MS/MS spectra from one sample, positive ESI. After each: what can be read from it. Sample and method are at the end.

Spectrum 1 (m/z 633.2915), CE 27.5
122.061 <6%> "C7H8NO+"
136.076 <6%> "C8H10NO+"
225.102 <3%>
227.117 <4%>
237.102 <4%>
249.102 <7%> "C16H13N2O+"
250.111 <3%>
251.118 <10%> "C16H15N2O+"
253.133 <3%>
263.118 <6%> "C17H15N2O+"
265.133 <6%> "C17H17N2O+"
266.141 <3%>
279.113 <3%>
287.140 <4%> "C16H19N2O3+"
297.123 <6%> "C17H17N2O3+"
309.123 <4%> "C18H17N2O3+"
344.139 <6%> "C21H18N3O2+"
358.154 <4%> "C22H20N3O2+"
372.170 <4%>
386.186 <8%> "C24H24N3O2+"
414.181 <12%> "C25H24N3O3+"
432.192 <52%> "C25H26N3O4+"
433.200 <4%>
460.186 <9%>
492.213 <100%> "C27H30N3O6+"
573.269 <22%> "C32H37N4O6+ (loss of C2H4O2)"
601.265 <21%> "C33H37N4O7+ (loss of CH4O)"
633.292 <14%> "C34H41N4O8+ precursor"
ID: Likely formula C34H40N4O8 ([M+H]+, ion C34H41N4O8+).
Possible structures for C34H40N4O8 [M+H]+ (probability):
  15% C=CC1=C(C)C(CC2=NC(=C3c4[nH]c(CC5NC(=O)C(C)=C5CCO)c(C)c4C(=O)C3C(=O)OC)C(CCC(=O)O)C2C)NC1=O (in silico)
  3% COC(=O)C1C(=O)c2c([nH]c(Cc3[nH]c(C=O)c(C)c3CCO)c2C)C1=C1N=C(CC2NC(=O)C(C)=C2C)C(C)C1CCC(=O)O (in silico)
  82% not listed

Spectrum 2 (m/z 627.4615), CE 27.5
55.055 <28%> "C4H7+"
57.034 <26%> "C3H5O+"
67.055 <75%> "C5H7+"
69.071 <34%> "C5H9+"
79.055 <61%> "C6H7+"
81.071 <85%> "C6H9+"
91.055 <50%> "C7H7+"
93.070 <69%> "C7H9+"
95.086 <63%> "C7H11+"
105.070 <52%> "C8H9+"
107.086 <45%> "C8H11+"
109.101 <29%> "C8H13+"
117.070 <24%> "C9H9+"
119.086 <42%> "C9H11+"
121.101 <28%> "C9H13+"
131.086 <39%> "C10H11+"
133.101 <35%> "C10H13+"
143.086 <21%> "C11H11+"
145.101 <38%> "C11H13+"
147.117 <23%> "C11H15+"
157.101 <24%> "C12H13+"
159.117 <28%> "C12H15+"
185.133 <23%> "C14H17+"
275.201 <40%> "C18H27O2+"
335.258 <58%> "C21H35O3+"
555.405 <32%> "C35H55O5+ (loss of C4H8O)"
609.451 <77%> "C39H61O5+ (loss of H2O)"
627.462 <100%> "C39H63O6+ precursor"
ID: Tentative composition C39H63O6+.

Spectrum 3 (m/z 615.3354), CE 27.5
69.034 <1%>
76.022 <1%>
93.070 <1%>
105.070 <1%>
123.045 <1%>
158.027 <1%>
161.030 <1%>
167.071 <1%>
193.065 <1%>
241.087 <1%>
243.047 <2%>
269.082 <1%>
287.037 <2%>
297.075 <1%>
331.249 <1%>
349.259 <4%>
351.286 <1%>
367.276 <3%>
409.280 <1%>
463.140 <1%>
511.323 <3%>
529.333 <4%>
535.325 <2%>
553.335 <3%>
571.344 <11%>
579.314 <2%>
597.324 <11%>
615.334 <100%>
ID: Neutral losses: 2 H2O to 579.314. By mass alone: 167.071 C9H11O3+, 123.045 C7H7O2+, 105.070 C8H9+, 93.070 C7H9+.

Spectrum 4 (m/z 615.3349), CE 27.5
67.055 <1%>
81.071 <1%>
93.070 <1%>
95.086 <1%>
167.071 <1%> "C9H11O3+"
181.050 <1%>
227.053 <1%>
243.048 <2%> "C8H12NaO7+"
245.064 <1%> "C8H14NaO7+"
287.037 <2%> "C9H12NaO9+"
289.052 <2%> "C9H14NaO9+"
331.248 <3%> "C18H35O5+"
349.263 <2%>
351.288 <1%> "C20H40NaO3+"
367.282 <2%> "C20H40NaO4+"
409.280 <1%> "C20H41O8+"
493.312 <1%>
511.323 <2%>
529.331 <3%>
535.325 <2%> "C28H48NaO8+ (loss of CH4O4)"
541.336 <1%>
553.335 <4%> "C28H50NaO9+ (loss of CH2O3)"
571.345 <11%> "C28H52NaO10+ (loss of CO2)"
572.345 <1%>
579.312 <3%>
597.324 <19%> "C29H50NaO11+ (loss of H2O)"
598.326 <1%>
615.334 <100%> "C29H52NaO12+ precursor"
ID: Likely formula C29H52O12 ([M+Na]+, ion C29H52NaO12+).

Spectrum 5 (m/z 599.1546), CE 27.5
147.044 <2%>
149.024 <4%>
161.023 <3%>
195.044 <3%>
197.059 <2%>
212.047 <4%>
213.055 <5%> "C13H9O3+"
227.071 <3%>
228.042 <6%>
239.034 <5%>
241.050 <10%> "C14H9O4+"
243.065 <4%> "C14H11O4+"
245.081 <19%> "C14H13O4+"
256.073 <2%>
267.029 <46%>
267.063 <3%>
269.045 <4%> "C15H9O5+"
271.060 <5%> "C15H11O5+"
273.076 <20%> "C15H13O5+"
284.068 <6%>
294.052 <2%>
297.038 <2%>
299.055 <58%> "C16H11O6+"
299.090 <4%>
312.062 <6%>
327.086 <100%> "C18H15O6+"
581.143 <2%>
599.155 <19%> "C33H27O11+ precursor"
ID: Tentative composition C33H27O11+.

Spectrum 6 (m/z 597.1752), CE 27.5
91.055 <2%> "C7H7+"
123.045 <2%> "C7H7O2+"
133.028 <2%> "C8H5O2+"
137.024 <2%> "C7H5O3+"
147.044 <2%> "C9H7O2+"
151.039 <2%> "C8H7O3+"
163.039 <1%> "C9H7O3+"
167.071 <2%> "C9H11O3+"
177.054 <3%> "C10H9O3+"
237.055 <2%> "C15H9O3+"
253.050 <2%> "C15H9O4+"
267.065 <2%> "C16H11O4+"
271.061 <2%> "C15H11O5+"
283.061 <2%> "C16H11O5+"
311.093 <3%> "C18H15O5+"
312.100 <2%> "C18H16O5+•"
410.080 <2%> "C25H14O6+•"
411.087 <2%> "C25H15O6+"
427.079 <3%>
428.089 <4%> "C25H16O7+•"
443.115 <2%>
539.137 <2%>
549.121 <2%>
567.127 <5%> "C32H23O10+ (loss of C2H6)"
579.130 <2%>
581.144 <3%> "C33H25O10+ (loss of CH4)"
582.152 <3%> "C33H26O10+•"
597.176 <100%> "C34H29O10+ precursor"
ID: Tentative composition C34H29O10+.

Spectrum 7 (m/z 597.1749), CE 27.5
91.055 <1%> "C7H7+"
107.050 <2%> "C7H7O+"
123.044 <2%> "C7H7O2+"
131.050 <1%> "C9H7O+"
133.029 <1%> "C8H5O2+"
137.060 <2%> "C8H9O2+"
147.045 <1%> "C9H7O2+"
167.071 <1%> "C9H11O3+"
197.060 <2%> "C13H9O2+"
283.061 <2%> "C16H11O5+"
299.093 <3%> "C17H15O5+"
311.093 <2%> "C18H15O5+"
329.081 <1%> "C21H13O4+"
385.071 <1%> "C23H13O6+"
427.083 <2%> "C25H15O7+"
428.089 <2%> "C25H16O7+•"
431.116 <2%>
443.113 <5%> "C26H19O7+"
467.108 <1%>
481.095 <2%>
535.102 <1%> "C31H19O9+ (loss of C3H10O)"
539.134 <4%> "C31H23O9+ (loss of C3H6O)"
549.119 <2%> "C32H21O9+ (loss of C2H8O)"
565.149 <3%> "C33H25O9+ (loss of CH4O)"
567.129 <10%> "C32H23O10+ (loss of C2H6)"
581.145 <3%> "C33H25O10+ (loss of CH4)"
582.153 <3%> "C33H26O10+•"
597.176 <100%> "C34H29O10+ precursor"
ID: Likely formula C34H28O10 ([M+H]+, ion C34H29O10+).
Possible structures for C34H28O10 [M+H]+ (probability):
  22% Santalin B, COc1cc(Cc2c(-c3ccc(O)cc3OC)c3cc(OC)c(=O)c(OC)c3c3cc4cc(O)c(O)cc4oc23)ccc1O
  4% COc1cc(Cc2c(-c3ccc(O)cc3OC)c3cc(OC)c(O)c(OC)c3c3cc4cc(O)c(=O)cc-4oc23)ccc1O
  3% COc1cc(-c2c(Cc3ccc(O)cc3OC)c3oc4cc(O)c(O)cc4cc3c3c(OC)c(=O)c(OC)cc23)ccc1O
  71% not listed

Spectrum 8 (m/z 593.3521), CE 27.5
55.055 <14%> "C4H7+"
67.055 <32%> "C5H7+"
69.034 <17%> "C4H5O+"
69.071 <54%> "C5H9+"
79.055 <18%> "C6H7+"
81.071 <100%> "C6H9+"
83.086 <25%> "C6H11+"
85.029 <27%> "C4H5O2+"
93.070 <38%> "C7H9+"
95.086 <94%> "C7H11+"
97.029 <16%> "C5H5O2+"
97.101 <14%> "C7H13+"
105.070 <19%> "C8H9+"
107.086 <34%> "C8H11+"
109.101 <53%> "C8H13+"
111.117 <13%> "C8H15+"
121.101 <30%> "C9H13+"
123.117 <39%> "C9H15+"
127.039 <15%> "C6H7O3+"
133.101 <13%> "C10H13+"
135.117 <20%> "C10H15+"
137.132 <18%> "C10H17+"
149.132 <25%> "C11H17+"
163.148 <15%> "C12H19+"
273.257 <24%>
291.267 <20%>
300.099 <20%> "C17H16O5+•"
309.279 <19%> "C20H37O2+"
ID: Likely formula C29H52O12 ([M+H]+, ion C29H53O12+).

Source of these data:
Study organism: Lespedeza thunbergii subsp. Formosa
MS platform: Q Exactive
Dataset: Reference metabolome of Lespedeza thunbergii subsp. Formosa, several tissues, redundant spectra removed
